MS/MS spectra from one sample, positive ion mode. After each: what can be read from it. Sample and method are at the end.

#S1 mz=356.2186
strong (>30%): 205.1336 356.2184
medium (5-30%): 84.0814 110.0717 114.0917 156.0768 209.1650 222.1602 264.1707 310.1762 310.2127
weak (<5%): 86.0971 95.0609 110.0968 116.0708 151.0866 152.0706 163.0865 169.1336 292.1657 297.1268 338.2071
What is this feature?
Tentative composition C17H30N3O5+. Retention 165 s.
Peak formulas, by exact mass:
84.0814: C5H10N+
86.0971: C5H12N+
110.0717: C5H8N3+
110.0968: C7H12N+
114.0917: C6H12NO+
116.0708: C5H10NO2+
151.0866: C8H11N2O+
152.0706: C8H10NO2+
156.0768: C6H10N3O2+
163.0865: C9H11N2O+
169.1336: C9H17N2O+
205.1336: C12H17N2O+
209.1650: C12H21N2O+
222.1602: C12H20N3O+
264.1707: C14H22N3O2+
292.1657: C15H22N3O3+
310.1762: C15H24N3O4+
310.2127: C16H28N3O3+
338.2071: C17H28N3O4+
356.2184: C17H30N3O5+ precursor

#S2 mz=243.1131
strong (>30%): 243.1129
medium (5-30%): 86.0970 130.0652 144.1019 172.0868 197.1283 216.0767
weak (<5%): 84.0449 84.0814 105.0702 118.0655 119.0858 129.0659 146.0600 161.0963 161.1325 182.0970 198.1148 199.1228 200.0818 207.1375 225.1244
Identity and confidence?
Low-mass fragments fit 172.0868 C10H10N3+, 161.1325 C12H17+, 130.0652 C9H8N+, 119.0858 C9H11+, 105.0702 C8H9+, 86.0970 C5H12N+, 84.0814 C5H10N+, 84.0449 C4H6NO+. Commonly read as 130.0652 (indole methylene), 86.0970 (leucine or isoleucine immonium), 84.0449 (glutamate or glutamine fragment), though other structures fit. Formula: undetermined. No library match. Retention 174 s.

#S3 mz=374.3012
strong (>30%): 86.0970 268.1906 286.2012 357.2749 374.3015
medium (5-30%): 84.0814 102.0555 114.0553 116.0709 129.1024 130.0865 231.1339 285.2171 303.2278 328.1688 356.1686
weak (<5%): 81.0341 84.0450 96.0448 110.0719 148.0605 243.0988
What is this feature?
Tentative composition C19H40N3O4+. Likely class: Carboxylic acids and derivatives. Retention 179 s.
Peak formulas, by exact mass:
81.0341: C5H5O+
84.0450: C4H6NO+
84.0814: C5H10N+
86.0970: C5H12N+
96.0448: C5H6NO+
102.0555: C4H8NO2+
110.0719: C5H8N3+
114.0553: C5H8NO2+
116.0709: C5H10NO2+
129.1024: C6H13N2O+
130.0865: C6H12NO2+
148.0605: C5H10NO4+
231.1339: C10H19N2O4+
285.2171: C15H29N2O3+
286.2012: C15H28NO4+
303.2278: C15H31N2O4+
357.2749: C19H37N2O4+
374.3015: C19H40N3O4+ precursor

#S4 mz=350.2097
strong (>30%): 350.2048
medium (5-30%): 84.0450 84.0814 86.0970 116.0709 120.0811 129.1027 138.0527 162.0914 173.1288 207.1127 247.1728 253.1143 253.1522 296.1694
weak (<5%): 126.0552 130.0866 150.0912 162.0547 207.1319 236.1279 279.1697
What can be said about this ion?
Low-mass fragments fit 173.1288 C8H17N2O2+, 130.0866 C6H12NO2+, 129.1027 C6H13N2O+, 126.0552 C6H8NO2+, 120.0811 C8H10N+, 116.0709 C5H10NO2+, 86.0970 C5H12N+, 84.0814 C5H10N+, 84.0450 C4H6NO+. Commonly read as 120.0811 (phenylalanine immonium), 86.0970 (leucine or isoleucine immonium), 84.0814 (lysine or pipecolate immonium), though other structures fit. Formula: undetermined. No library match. Retention 184 s.

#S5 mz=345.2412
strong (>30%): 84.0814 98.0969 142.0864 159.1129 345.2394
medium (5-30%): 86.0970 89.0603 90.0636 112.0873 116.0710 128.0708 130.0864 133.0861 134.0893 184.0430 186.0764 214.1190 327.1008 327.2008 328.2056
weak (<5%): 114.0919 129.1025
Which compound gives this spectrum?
Low-mass fragments fit 142.0864 C7H12NO2+, 133.0861 C6H13O3+, 130.0864 C6H12NO2+, 128.0708 C6H10NO2+, 116.0710 C5H10NO2+, 98.0969 C6H12N+, 89.0603 C4H9O2+, 86.0970 C5H12N+, 84.0814 C5H10N+. Commonly read as 89.0603 (polyethylene glycol unit), 86.0970 (leucine or isoleucine immonium), 84.0814 (lysine or pipecolate immonium), though other structures fit. Formula: undetermined. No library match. Retention 186 s.

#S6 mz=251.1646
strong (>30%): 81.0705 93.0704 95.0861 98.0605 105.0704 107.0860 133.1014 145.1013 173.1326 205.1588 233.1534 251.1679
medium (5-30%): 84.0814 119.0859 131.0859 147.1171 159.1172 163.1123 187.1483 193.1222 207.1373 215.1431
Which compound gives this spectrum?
Mass differences fit H2O to 233.1534, 2 H2O to 215.1431, CH2O2 to 205.1588, CH2O2 + H2O to 187.1483. Low-mass fragments fit 173.1326 C13H17+, 163.1123 C11H15O+, 159.1172 C12H15+, 147.1171 C11H15+, 145.1013 C11H13+, 133.1014 C10H13+, 131.0859 C10H11+, 119.0859 C9H11+, 107.0860 C8H11+, 105.0704 C8H9+, 95.0861 C7H11+, 93.0704 C7H9+, 84.0814 C5H10N+, 81.0705 C6H9+. Commonly read as 84.0814 (lysine or pipecolate immonium), though other structures fit. Formula: undetermined. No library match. Retention 198 s.

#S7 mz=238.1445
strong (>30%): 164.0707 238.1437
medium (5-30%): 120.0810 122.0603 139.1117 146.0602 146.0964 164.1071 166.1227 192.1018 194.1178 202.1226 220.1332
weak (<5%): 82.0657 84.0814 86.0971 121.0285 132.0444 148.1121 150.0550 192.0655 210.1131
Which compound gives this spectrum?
Mass differences fit H2O to 220.1332, C2H6O to 192.1018. Ranked ion formulas (unconfirmed): C13H20NO3+, score 0.86. If right, neutral C13H19NO3, [M+H]+. Assuming C13H20NO3+: main product ions: 220.1332 C13H18NO2+, 210.1131 C11H16NO3+, 202.1226 C13H16NO+, 194.1178 C11H16NO2+, 192.1018 C11H14NO2+, 166.1227 C10H16NO+, 164.1071 C10H14NO+, 164.0707 C9H10NO2+, 150.0550 C8H8NO2+, 148.1121 C10H14N+, 146.0964 C10H12N+, 139.1117 C9H15O+, 122.0603 C7H8NO+, 120.0810 C8H10N+, 84.0814 C5H10N+, 82.0657 C5H8N+. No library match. Retention 199 s.

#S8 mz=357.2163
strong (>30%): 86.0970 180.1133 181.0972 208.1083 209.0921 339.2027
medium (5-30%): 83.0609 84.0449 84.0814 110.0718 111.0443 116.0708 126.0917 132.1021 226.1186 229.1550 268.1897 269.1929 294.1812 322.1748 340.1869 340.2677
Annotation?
Low-mass fragments fit 132.1021 C6H14NO2+, 126.0917 C7H12NO+, 116.0708 C5H10NO2+, 111.0443 C6H7O2+, 86.0970 C5H12N+, 84.0814 C5H10N+, 84.0449 C4H6NO+, 83.0609 C4H7N2+. Commonly read as 86.0970 (leucine or isoleucine immonium), 84.0814 (lysine or pipecolate immonium), 84.0449 (glutamate or glutamine fragment), though other structures fit. Formula: undetermined. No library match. Retention 201 s.

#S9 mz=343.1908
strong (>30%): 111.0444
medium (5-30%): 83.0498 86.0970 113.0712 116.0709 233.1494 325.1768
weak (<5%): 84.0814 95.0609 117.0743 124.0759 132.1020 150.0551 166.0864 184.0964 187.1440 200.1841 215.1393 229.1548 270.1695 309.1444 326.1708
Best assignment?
Tentative composition C21H27O4+. Retention 202 s.
Peak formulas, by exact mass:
83.0498: C5H7O+
111.0444: C6H7O2+

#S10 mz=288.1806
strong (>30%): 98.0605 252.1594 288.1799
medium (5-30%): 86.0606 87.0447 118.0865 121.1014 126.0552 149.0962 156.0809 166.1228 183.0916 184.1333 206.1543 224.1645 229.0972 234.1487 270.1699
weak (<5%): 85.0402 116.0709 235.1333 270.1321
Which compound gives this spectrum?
C14H26NO5+; most likely C14H25NO5 as [M+H]+. No structure assigned. Retention 204 s.
Peak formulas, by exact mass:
86.0606: C4H8NO+
87.0447: C4H7O2+
98.0605: C5H8NO+
116.0709: C5H10NO2+
118.0865: C5H12NO2+
121.1014: C9H13+
126.0552: C6H8NO2+
149.0962: C10H13O+
156.0809: C11H10N+
166.1228: C10H16NO+
184.1333: C10H18NO2+
206.1543: C13H20NO+
224.1645: C13H22NO2+
234.1487: C14H20NO2+
235.1333: C14H19O3+
252.1594: C14H22NO3+
270.1699: C14H24NO4+
288.1799: C14H26NO5+ precursor

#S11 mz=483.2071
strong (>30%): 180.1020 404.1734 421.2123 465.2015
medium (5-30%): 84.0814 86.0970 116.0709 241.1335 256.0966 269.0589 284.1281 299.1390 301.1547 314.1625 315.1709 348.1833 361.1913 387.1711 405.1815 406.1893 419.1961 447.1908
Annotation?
Likely calcium adduct ion: CaC18H36N4O7Na+. Retention 209 s.

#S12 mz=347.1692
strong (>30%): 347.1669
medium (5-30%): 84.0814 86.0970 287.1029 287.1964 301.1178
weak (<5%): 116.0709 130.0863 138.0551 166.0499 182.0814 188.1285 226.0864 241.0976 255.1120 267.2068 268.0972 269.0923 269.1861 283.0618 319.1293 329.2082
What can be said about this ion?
Low-mass fragments fit 138.0551 C7H8NO2+, 130.0863 C6H12NO2+, 116.0709 C5H10NO2+, 86.0970 C5H12N+, 84.0814 C5H10N+. Commonly read as 86.0970 (leucine or isoleucine immonium), 84.0814 (lysine or pipecolate immonium), though other structures fit. Formula: undetermined. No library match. Retention 209 s.

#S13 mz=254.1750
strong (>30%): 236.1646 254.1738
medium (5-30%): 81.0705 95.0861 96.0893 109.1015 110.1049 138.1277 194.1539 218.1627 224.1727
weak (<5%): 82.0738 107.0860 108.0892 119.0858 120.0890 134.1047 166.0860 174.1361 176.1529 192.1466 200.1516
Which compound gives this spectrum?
Mass differences fit H2O to 236.1646, C2H4O2 to 194.1539. Ranked ion formulas (unconfirmed): C14H24NO3+, score 0.95. If right, neutral C14H23NO3, [M+H]+. Assuming C14H24NO3+: main product ions: 236.1646 C14H22NO2+, 194.1539 C12H20NO+, 166.0860 C9H12NO2+, 138.1277 C9H16N+, 119.0858 C9H11+, 109.1015 C8H13+, 107.0860 C8H11+, 95.0861 C7H11+, 81.0705 C6H9+. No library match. Retention 213 s.

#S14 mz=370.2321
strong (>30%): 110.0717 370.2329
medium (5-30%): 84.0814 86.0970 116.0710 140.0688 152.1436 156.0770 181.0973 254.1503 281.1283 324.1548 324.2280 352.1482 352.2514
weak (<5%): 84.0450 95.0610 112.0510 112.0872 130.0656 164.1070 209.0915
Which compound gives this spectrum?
Tentative composition C18H32N3O5+. A better scan would help confirm this. Retention 213 s.
Peak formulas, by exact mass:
84.0450: C4H6NO+
84.0814: C5H10N+
86.0970: C5H12N+
95.0610: C5H7N2+
110.0717: C5H8N3+
112.0510: C4H6N3O+
112.0872: C5H10N3+
116.0710: C5H10NO2+
130.0656: C9H8N+
152.1436: C10H18N+
156.0770: C6H10N3O2+
164.1070: C10H14NO+
181.0973: C9H13N2O2+
209.0915: C10H13N2O3+
254.1503: C12H20N3O3+
324.2280: C17H30N3O3+
370.2329: C18H32N3O5+ precursor

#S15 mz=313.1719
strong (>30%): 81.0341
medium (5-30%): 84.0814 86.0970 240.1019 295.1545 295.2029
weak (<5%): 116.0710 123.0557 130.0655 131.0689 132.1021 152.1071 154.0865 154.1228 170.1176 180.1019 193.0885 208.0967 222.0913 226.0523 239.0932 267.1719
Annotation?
Low-mass fragments fit 86.0970 C5H12N+, 84.0814 C5H10N+, 81.0341 C5H5O+. Formula: undetermined. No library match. Retention 222 s.

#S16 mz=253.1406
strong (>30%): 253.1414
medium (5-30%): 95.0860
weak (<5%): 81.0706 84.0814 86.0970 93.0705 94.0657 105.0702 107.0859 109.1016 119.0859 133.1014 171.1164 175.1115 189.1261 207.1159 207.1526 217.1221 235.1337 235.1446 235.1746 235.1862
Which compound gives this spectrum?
Low-mass fragments fit 109.1016 C8H13+, 95.0860 C7H11+, 86.0970 C5H12N+, 84.0814 C5H10N+, 81.0706 C6H9+. Commonly read as 86.0970 (leucine or isoleucine immonium), 84.0814 (lysine or pipecolate immonium), though other structures fit. Formula: undetermined. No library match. Retention 223 s.

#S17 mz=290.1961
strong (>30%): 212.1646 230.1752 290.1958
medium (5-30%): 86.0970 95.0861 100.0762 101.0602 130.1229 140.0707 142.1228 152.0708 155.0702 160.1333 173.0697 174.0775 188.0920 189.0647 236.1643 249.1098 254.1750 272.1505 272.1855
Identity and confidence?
C14H28NO5+; most likely C14H27NO5 as [M+H]+. No structure assigned. Retention 226 s.
Peak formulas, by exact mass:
86.0970: C5H12N+
95.0861: C7H11+
100.0762: C5H10NO+
101.0602: C5H9O2+
130.1229: C7H16NO+
140.0707: C7H10NO2+
142.1228: C8H16NO+
152.0708: C8H10NO2+
155.0702: C8H11O3+
160.1333: C8H18NO2+
188.0920: C8H14NO4+
212.1646: C12H22NO2+
230.1752: C12H24NO3+
236.1643: C14H22NO2+
254.1750: C14H24NO3+
272.1855: C14H26NO4+
290.1958: C14H28NO5+ precursor

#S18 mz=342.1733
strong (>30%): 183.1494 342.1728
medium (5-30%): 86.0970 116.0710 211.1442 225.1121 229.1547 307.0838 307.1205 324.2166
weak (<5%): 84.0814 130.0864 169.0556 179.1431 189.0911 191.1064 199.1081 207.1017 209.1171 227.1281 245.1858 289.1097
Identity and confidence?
Low-mass fragments fit 130.0864 C6H12NO2+, 116.0710 C5H10NO2+, 86.0970 C5H12N+, 84.0814 C5H10N+. Commonly read as 86.0970 (leucine or isoleucine immonium), though other structures fit. Formula: undetermined. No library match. Retention 228 s.

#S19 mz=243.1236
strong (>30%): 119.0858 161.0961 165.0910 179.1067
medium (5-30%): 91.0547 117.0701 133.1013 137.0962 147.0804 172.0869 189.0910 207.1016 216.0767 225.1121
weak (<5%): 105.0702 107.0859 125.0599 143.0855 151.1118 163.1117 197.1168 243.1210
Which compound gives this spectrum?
C12H19O5+; most likely C12H18O5 as [M+H]+. No structure assigned. Retention 229 s.
Peak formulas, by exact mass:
91.0547: C7H7+
117.0701: C9H9+
119.0858: C9H11+
125.0599: C7H9O2+
133.1013: C10H13+
137.0962: C9H13O+
147.0804: C10H11O+
161.0961: C11H13O+
165.0910: C10H13O2+
179.1067: C11H15O2+
189.0910: C12H13O2+
207.1016: C12H15O3+
225.1121: C12H17O4+
243.1210: C12H19O5+ precursor

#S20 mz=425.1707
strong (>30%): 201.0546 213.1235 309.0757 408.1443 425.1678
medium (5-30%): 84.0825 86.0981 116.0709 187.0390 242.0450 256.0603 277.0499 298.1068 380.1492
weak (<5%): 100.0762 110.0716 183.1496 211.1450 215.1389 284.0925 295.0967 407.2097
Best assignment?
Mass differences fit NH3 to 408.1443. Ranked ion formulas (unconfirmed): C23H25N2O6+, score 0.81; C15H29N4O8S+, score 0.11. Assuming C23H25N2O6+: peaks explained: 408.1443 C23H22NO6+, 380.1492 C22H22NO5+, 309.0757 C18H13O5+, 298.1068 C17H16NO4+, 295.0967 C18H15O4+, 284.0925 C16H14NO4+, 277.0499 C17H9O4+, 256.0603 C14H10NO4+, 242.0450 C13H8NO4+, 213.1235 C10H17N2O3+, 211.1450 C11H19N2O2+, 201.0546 C12H9O3+, 187.0390 C11H7O3+, 116.0709 C5H10NO2+, 100.0762 C5H10NO+. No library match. Retention 234 s.

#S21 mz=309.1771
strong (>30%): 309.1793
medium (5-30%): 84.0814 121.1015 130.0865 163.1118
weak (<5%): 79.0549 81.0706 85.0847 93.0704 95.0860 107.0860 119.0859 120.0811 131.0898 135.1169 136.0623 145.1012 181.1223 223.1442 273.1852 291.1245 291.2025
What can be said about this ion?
Low-mass fragments fit 135.1169 C10H15+, 130.0865 C6H12NO2+, 121.1015 C9H13+, 107.0860 C8H11+, 95.0860 C7H11+, 93.0704 C7H9+, 84.0814 C5H10N+, 81.0706 C6H9+, 79.0549 C6H7+. Commonly read as 84.0814 (lysine or pipecolate immonium), though other structures fit. Formula: undetermined. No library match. Retention 236 s.

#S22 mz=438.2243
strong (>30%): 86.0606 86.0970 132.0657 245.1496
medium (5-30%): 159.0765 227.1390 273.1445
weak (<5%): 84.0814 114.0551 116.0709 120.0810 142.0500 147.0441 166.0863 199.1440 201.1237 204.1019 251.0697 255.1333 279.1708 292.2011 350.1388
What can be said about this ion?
Low-mass fragments fit 159.0765 C6H11N2O3+, 132.0657 C5H10NO3+, 86.0970 C5H12N+, 86.0606 C4H8NO+. Commonly read as 86.0970 (leucine or isoleucine immonium), though other structures fit. Ranked ion formulas (unconfirmed): C21H32N3O7+, score 0.11. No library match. Retention 243 s.

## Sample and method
Source: Mus musculus
Acquired on: Q Exactive
Study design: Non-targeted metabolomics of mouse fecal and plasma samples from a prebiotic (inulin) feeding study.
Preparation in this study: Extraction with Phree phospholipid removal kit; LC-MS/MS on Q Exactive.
Material: feces
Treatment: inulin prebiotic
Extract: Phree phospholipid removal kit
Data set: Plasma and Fecal Samples
